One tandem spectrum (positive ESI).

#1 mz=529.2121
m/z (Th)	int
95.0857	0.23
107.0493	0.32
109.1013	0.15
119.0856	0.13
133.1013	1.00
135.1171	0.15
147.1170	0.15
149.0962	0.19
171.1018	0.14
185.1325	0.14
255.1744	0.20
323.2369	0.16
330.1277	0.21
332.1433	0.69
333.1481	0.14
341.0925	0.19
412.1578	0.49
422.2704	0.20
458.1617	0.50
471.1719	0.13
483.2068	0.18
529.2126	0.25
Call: Neutral losses: CH2O2 to 483.2068. Tentative formulas, best first: C34H29N2O4+ (score 0.82, explains 91%). Top candidate: [M+H]+ of C34H28N2O4. Under C34H29N2O4+: main product ions: 483.2068 C33H27N2O2+, 471.1719 C31H23N2O3+, 341.0925 C21H13N2O3+, 332.1433 C25H18N+, 330.1277 C25H16N+, 185.1325 C14H17+, 171.1018 C9H15O3+, 149.0962 C10H13O+, 147.1170 C11H15+, 135.1171 C10H15+, 133.1013 C10H13+, 119.0856 C9H11+, 109.1013 C8H13+, 107.0493 C7H7O+, 95.0857 C7H11+. RT = 465 s

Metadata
Species: Alternaria
Mass spectrometer: Q Exactive
Run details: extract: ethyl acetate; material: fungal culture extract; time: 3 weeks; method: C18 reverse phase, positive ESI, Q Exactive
Title: Chemical and Genetic Fungal Diversity
